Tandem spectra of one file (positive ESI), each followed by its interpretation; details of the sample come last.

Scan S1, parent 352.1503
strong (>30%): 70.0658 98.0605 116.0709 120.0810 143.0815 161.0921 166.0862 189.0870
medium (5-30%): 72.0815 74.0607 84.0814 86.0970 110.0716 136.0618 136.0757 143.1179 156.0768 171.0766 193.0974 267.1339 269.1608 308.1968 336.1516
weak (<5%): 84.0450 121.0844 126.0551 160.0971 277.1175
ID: Likely formula C16H21N3O6 ([M+H]+, ion C16H22N3O6+). Confidence 0.77. Retention time: 7.5 min.
Fragment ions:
  70.0658 C4H8N+
  72.0815 C4H10N+
  74.0607 C3H8NO+
  84.0450 C4H6NO+
  84.0814 C5H10N+
  86.0970 C5H12N+
  98.0605 C5H8NO+
  110.0716 C5H8N3+
  116.0709 C5H10NO2+
  120.0810 C8H10N+
  126.0551 C6H8NO2+
  136.0757 C8H10NO+
  143.0815 C6H11N2O2+
  143.1179 C7H15N2O+
  156.0768 C6H10N3O2+
  160.0971 C7H14NO3+
  161.0921 C6H13N2O3+
  166.0862 C9H12NO2+
  171.0766 C7H11N2O3+
  189.0870 C7H13N2O4+
  193.0974 C10H13N2O2+
  267.1339 C13H19N2O4+ loss of C3H3NO2

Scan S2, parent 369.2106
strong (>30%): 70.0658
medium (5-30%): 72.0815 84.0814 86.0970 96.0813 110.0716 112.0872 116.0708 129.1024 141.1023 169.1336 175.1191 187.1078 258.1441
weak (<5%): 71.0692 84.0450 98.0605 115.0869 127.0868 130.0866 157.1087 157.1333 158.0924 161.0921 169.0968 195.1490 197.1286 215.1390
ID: Small ions: 169.1336 C9H17N2O+, 141.1023 C7H13N2O+, 129.1024 C6H13N2O+, 116.0708 C5H10NO2+, 112.0872 C5H10N3+, 110.0716 C5H8N3+, 96.0813 C6H10N+, 86.0970 C5H12N+, 84.0814 C5H10N+. Often a marker: 86.0970 (leucine or isoleucine immonium), 84.0814 (lysine or pipecolate immonium); isomers are possible. Retention time: 7.4 min.

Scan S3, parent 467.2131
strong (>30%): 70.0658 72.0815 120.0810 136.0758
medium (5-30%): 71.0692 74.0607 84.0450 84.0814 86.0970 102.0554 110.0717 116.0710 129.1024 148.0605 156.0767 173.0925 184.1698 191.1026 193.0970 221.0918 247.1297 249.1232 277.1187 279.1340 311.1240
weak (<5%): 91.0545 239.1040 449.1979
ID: Small ions: 173.0925 C7H13N2O3+, 156.0767 C6H10N3O2+, 148.0605 C5H10NO4+, 136.0758 C8H10NO+, 129.1024 C6H13N2O+, 120.0810 C8H10N+, 116.0710 C5H10NO2+, 110.0717 C5H8N3+, 102.0554 C4H8NO2+, 86.0970 C5H12N+, 84.0814 C5H10N+, 84.0450 C4H6NO+. Often a marker: 136.0758 (tyrosine immonium), 120.0810 (phenylalanine immonium), 110.0717 (histidine immonium); isomers are possible. Retention time: 7.5 min.

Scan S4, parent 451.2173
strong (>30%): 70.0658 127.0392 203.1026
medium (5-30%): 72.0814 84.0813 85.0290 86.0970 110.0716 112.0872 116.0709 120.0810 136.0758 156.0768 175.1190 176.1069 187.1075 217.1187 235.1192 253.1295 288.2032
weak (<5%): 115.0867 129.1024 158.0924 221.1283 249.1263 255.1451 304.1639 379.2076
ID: Small ions: 156.0768 C6H10N3O2+, 136.0758 C8H10NO+, 127.0392 C6H7O3+, 120.0810 C8H10N+, 116.0709 C5H10NO2+, 112.0872 C5H10N3+, 110.0716 C5H8N3+, 86.0970 C5H12N+, 85.0290 C4H5O2+, 84.0813 C5H10N+. Often a marker: 136.0758 (tyrosine immonium), 110.0716 (histidine immonium), 86.0970 (leucine or isoleucine immonium); isomers are possible. Retention time: 7.4 min.

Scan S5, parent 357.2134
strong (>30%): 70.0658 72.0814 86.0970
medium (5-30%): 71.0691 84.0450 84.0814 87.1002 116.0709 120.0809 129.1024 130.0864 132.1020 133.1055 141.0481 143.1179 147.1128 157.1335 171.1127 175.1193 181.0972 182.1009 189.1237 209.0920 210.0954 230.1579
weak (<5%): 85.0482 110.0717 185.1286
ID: [M+H]+ of C16H28N4O5; a weak lead is Gln-Leu-Pro, CC(C)CC(NC(=O)C(N)CCC(N)=O)C(=O)N1CCCC1C(=O)O or something close to it. Confidence 0.50. Retention time: 7.5 min.
Fragment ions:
  70.0658 C4H8N+
  72.0814 C4H10N+
  84.0450 C4H6NO+
  84.0814 C5H10N+
  86.0970 C5H12N+
  110.0717 C5H8N3+
  116.0709 C5H10NO2+
  120.0809 C8H10N+
  129.1024 C6H13N2O+
  130.0864 C6H12NO2+
  132.1020 C6H14NO2+
  143.1179 C7H15N2O+
  147.1128 C6H15N2O2+
  157.1335 C8H17N2O+
  171.1127 C8H15N2O2+
  175.1193 C6H15N4O2+
  181.0972 C9H13N2O2+
  185.1286 C9H17N2O2+
  189.1237 C8H17N2O3+
  209.0920 C10H13N2O3+

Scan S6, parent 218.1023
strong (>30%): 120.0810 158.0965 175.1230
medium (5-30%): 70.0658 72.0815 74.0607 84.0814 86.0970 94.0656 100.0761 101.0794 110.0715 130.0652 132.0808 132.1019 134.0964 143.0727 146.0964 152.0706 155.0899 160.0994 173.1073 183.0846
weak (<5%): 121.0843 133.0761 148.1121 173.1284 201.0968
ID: Composition C9H16NO5+; not identified further. This ion alone may not settle the call. Some main peaks are unassigned, so the spectrum may be mixed. Retention time: 7.4 min.

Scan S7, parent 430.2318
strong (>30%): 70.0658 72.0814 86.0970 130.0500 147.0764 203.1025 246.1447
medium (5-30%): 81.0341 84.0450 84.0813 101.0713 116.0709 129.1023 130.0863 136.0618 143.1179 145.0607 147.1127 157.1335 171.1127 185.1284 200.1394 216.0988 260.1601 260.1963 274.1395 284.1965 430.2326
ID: Small ions: 171.1127 C8H15N2O2+, 157.1335 C8H17N2O+, 147.1127 C6H15N2O2+, 147.0764 C5H11N2O3+, 145.0607 C5H9N2O3+, 143.1179 C7H15N2O+, 136.0618 C5H6N5+, 130.0863 C6H12NO2+, 130.0500 C5H8NO3+, 129.1023 C6H13N2O+, 116.0709 C5H10NO2+, 101.0713 C4H9N2O+, 86.0970 C5H12N+, 84.0813 C5H10N+, 84.0450 C4H6NO+, 81.0341 C5H5O+. Often a marker: 136.0618 (protonated adenine), 86.0970 (leucine or isoleucine immonium), 84.0813 (lysine or pipecolate immonium); isomers are possible. Retention time: 7.4 min.

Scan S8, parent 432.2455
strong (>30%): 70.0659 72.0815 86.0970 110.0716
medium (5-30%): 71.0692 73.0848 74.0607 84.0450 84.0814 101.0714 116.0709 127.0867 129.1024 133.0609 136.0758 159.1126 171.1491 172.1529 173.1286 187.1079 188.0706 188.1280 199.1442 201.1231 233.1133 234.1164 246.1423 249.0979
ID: Tentative composition C18H34N5O7+. A better scan would help confirm this. Confidence 0.78. Retention time: 7.5 min.
Fragment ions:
  70.0659 C4H8N+
  72.0815 C4H10N+
  74.0607 C3H8NO+
  84.0450 C4H6NO+
  84.0814 C5H10N+
  86.0970 C5H12N+
  101.0714 C4H9N2O+
  110.0716 C5H8N3+
  116.0709 C5H10NO2+
  127.0867 C6H11N2O+
  129.1024 C6H13N2O+
  133.0609 C4H9N2O3+
  136.0758 C8H10NO+
  159.1126 C7H15N2O2+
  171.1491 C9H19N2O+
  173.1286 C8H17N2O2+
  187.1079 C8H15N2O3+
  188.0706 C11H10NO2+
  188.1280 C9H18NO3+
  199.1442 C10H19N2O2+
  201.1231 C9H17N2O3+
  233.1133 C9H17N2O5+
  249.0979 C10H17O7+

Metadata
Organism or sample type: Streptomyces clavuligerus
Mass spectrometer: Q Exactive
Sample: extract: methanol; genotype: nocE overexpression
Title: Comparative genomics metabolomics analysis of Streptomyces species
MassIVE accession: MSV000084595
